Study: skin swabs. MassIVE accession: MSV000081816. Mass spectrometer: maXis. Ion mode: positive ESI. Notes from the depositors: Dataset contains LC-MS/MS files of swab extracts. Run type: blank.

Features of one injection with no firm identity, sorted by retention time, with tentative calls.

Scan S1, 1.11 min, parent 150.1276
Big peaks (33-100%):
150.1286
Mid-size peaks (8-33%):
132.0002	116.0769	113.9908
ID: The ion is C10H16N+. This scan alone may not settle the call.

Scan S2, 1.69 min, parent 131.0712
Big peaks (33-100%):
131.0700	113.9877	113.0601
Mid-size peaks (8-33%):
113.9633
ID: Tentative composition C6H11O3+. Confidence 0.68.
Candidates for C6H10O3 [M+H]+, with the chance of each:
- Mevalolactone, CC1(O)CCOC(=O)C1: 26%
- not listed: 74%
Assigned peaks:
- 131.0700 = C6H11O3+ precursor
- 113.0601 = C6H9O2+ loss of H2O

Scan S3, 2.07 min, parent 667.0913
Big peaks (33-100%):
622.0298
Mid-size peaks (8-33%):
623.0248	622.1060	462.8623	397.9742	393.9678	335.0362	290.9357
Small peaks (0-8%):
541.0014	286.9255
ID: Mass differences fit C2H7N to 622.0298. Formula: undetermined. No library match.

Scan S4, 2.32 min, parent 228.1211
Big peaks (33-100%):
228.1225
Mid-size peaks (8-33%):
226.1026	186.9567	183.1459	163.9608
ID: The ion is C9H19NNaO4+. This ion alone may not settle the call.

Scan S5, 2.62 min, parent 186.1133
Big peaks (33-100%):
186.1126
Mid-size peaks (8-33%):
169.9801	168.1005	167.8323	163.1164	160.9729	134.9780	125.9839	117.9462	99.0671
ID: Tentative composition C9H16NO3+.

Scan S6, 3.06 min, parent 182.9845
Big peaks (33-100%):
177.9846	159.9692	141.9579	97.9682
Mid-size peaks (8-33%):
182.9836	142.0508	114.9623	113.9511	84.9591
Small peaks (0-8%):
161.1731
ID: Likely iron adduct ion: FeC5H7N2O2+. Confidence 0.70.

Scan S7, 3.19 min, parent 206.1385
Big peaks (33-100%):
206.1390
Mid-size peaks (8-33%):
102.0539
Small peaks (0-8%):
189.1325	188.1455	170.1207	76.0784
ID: Ion C9H20NO4+, likely [M+H]+ of C9H19NO4; structure open.

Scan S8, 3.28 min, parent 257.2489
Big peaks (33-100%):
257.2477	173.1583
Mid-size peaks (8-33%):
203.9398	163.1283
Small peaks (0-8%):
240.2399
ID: Tentative composition C16H33O2+. This scan alone may not settle the call.

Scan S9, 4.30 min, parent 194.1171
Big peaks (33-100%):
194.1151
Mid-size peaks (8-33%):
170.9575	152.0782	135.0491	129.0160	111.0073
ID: Tentative composition C11H16NO2+. This scan alone may not settle the call.

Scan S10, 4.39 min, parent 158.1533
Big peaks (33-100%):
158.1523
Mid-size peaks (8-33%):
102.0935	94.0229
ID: The ion is C9H20NO+. This scan alone may not settle the call.

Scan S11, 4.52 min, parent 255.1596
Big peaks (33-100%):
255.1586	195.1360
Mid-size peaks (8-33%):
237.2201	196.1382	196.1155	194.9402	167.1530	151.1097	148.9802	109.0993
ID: Ion C14H23O4+, likely [M+H]+ of C14H22O4; structure open. This scan alone may not settle the call. Confidence 0.73.
Assigned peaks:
- 255.1586 = C14H23O4+ precursor
- 195.1360 = C12H19O2+ loss of C2H4O2
- 151.1097 = C10H15O+ loss of C4H8O3
- 109.0993 = C8H13+ loss of C6H10O4

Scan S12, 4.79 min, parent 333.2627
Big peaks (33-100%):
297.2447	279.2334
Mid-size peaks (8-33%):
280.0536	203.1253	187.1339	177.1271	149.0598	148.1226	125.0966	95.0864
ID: Ion C18H37O5+, likely [M+H]+ of C18H36O5; structure open. Confidence 0.76.
Candidates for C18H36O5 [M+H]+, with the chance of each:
- 9,10,13-trihydroxystearic acid, CCCCCC(O)CCC(O)C(O)CCCCCCCC(=O)O: 11%
- 9,10,12-trihydroxyoctadecanoic acid, CCCCCCC(O)CC(O)C(O)CCCCCCCC(=O)O: 8%
- Isophloionolic acid, O=C(O)CCCCCCCC(O)C(O)CCCCCCCCO: 7%
- 11,12,13-trihydroxyoctadecanoic acid, CCCCCC(O)C(O)C(O)CCCCCCCCCC(=O)O: 5%
- not listed: 69%
Assigned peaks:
- 297.2447 = C18H33O3+ loss of 2 H2O
- 279.2334 = C18H31O2+ loss of 3 H2O
- 203.1253 = C10H19O4+ loss of C8H18O
- 187.1339 = C10H19O3+ loss of C8H18O2
- 177.1271 = C12H17O+ loss of C6H20O4
- 125.0966 = C8H13O+
- 95.0864 = C7H11+

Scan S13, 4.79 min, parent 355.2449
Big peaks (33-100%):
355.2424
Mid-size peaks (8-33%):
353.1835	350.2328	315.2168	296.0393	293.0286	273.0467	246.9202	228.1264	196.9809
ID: Tentative composition C18H36NaO5+. This ion alone may not settle the call. Some main peaks are unassigned, so the spectrum may be mixed.

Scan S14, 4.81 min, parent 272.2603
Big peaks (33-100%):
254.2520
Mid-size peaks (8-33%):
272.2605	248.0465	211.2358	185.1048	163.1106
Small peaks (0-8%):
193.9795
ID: Tentative composition C16H34NO2+. This scan alone may not settle the call.

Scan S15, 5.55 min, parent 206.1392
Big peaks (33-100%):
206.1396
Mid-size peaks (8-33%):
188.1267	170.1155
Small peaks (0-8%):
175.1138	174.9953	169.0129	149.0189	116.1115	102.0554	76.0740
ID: Tentatively Dexpanthenol, CC(C)(CO)C(O)C(=O)NCCCO (C9H19NO4, [M+H]+). Confidence 0.56.
Candidates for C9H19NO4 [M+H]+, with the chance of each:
- Dexpanthenol, CC(C)(CO)C(O)C(=O)NCCCO: 56%
- not listed: 44%
Assigned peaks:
- 206.1396 = C9H20NO4+ precursor
- 188.1267 = C9H18NO3+ loss of H2O
- 170.1155 = C9H16NO2+ loss of 2 H2O
- 102.0554 = C4H8NO2+ loss of C5H12O2
- 76.0740 = C3H10NO+ loss of C6H10O3

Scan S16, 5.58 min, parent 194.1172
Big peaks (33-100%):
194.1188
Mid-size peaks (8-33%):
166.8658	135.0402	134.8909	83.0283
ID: Tentative composition C11H16NO2+. This scan alone may not settle the call.

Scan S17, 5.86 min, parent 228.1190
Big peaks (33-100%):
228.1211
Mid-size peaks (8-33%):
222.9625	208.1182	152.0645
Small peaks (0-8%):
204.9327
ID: The ion is C9H19NNaO4+. This ion alone may not settle the call.

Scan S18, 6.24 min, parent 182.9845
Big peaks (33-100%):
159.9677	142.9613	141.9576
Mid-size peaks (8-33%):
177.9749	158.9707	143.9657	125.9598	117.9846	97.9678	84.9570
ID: Reads as inorganic or metal-containing ion. This scan alone may not settle the call. Confidence 0.77.

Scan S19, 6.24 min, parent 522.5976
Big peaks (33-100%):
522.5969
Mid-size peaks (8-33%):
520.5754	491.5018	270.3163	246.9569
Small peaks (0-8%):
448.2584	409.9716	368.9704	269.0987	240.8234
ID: Tentative composition C36H76N+.

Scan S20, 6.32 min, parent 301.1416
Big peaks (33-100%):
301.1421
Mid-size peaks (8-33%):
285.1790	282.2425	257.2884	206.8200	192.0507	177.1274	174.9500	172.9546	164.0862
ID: The ion is C16H22NaO4+. This ion alone may not settle the call. Some main peaks are unassigned, so the spectrum may be mixed.

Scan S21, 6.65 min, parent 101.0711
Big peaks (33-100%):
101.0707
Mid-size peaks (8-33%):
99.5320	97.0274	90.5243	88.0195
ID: Ion C4H9N2O+, likely [M+H]+ of C4H8N2O; structure open. Some main peaks are unassigned, so the spectrum may be mixed.

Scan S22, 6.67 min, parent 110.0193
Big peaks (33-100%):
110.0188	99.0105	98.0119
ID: Likely magnesium adduct ion: MgC2H7O2Na+. This scan alone may not settle the call. Confidence 0.80.

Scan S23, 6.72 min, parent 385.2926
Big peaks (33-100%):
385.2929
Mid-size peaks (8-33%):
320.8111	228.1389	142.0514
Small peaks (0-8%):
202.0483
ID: The ion is C20H42NaO5+. This ion alone may not settle the call.

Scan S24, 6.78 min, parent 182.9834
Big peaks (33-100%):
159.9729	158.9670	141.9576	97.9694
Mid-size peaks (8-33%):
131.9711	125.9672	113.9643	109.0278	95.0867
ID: Reads as inorganic or metal-containing ion. Confidence 0.80.

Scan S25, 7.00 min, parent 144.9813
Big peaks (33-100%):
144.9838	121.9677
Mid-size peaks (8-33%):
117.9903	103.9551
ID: Tentative composition C5H2N2NaS+. This scan alone may not settle the call. Some main peaks are unassigned, so the spectrum may be mixed.

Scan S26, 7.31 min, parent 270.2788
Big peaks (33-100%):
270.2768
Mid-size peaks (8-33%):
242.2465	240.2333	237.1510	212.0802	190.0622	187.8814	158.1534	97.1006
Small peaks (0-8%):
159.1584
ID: Tentative composition C17H36NO+. Confidence 0.81.
Candidates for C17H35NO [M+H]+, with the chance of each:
- Capsi-amide, CC(=O)NCCCCCCCCCCCCC(C)C: 8%
- N-octylnonanamide, CCCCCCCCNC(=O)CCCCCCCC: 5%
- not listed: 87%
Assigned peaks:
- 270.2768 = C17H36NO+ precursor
- 242.2465 = C15H32NO+ loss of C2H4
- 240.2333 = C15H30NO+ loss of C2H6
- 158.1534 = C9H20NO+ loss of C8H16
- 97.1006 = C7H13+ loss of C10H23NO

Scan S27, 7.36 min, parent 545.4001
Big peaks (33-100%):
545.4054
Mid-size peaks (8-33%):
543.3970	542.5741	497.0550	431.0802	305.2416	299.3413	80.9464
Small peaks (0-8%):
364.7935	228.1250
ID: The ion is C28H58NaO8+. This ion alone may not settle the call.

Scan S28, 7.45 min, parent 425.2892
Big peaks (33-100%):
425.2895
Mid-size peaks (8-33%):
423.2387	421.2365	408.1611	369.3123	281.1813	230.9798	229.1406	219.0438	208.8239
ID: Tentative composition C22H42NaO6+. This ion alone may not settle the call.

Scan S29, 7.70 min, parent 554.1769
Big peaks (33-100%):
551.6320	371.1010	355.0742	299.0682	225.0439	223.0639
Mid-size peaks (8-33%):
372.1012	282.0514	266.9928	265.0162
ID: Formula: undetermined. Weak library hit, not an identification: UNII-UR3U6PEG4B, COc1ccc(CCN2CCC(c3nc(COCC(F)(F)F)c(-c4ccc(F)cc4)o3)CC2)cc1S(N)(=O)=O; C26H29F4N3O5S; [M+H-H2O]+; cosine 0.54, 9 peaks.

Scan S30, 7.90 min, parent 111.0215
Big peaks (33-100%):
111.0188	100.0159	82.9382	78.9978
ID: Tentative composition C2H8O3P+. This scan alone may not settle the call.
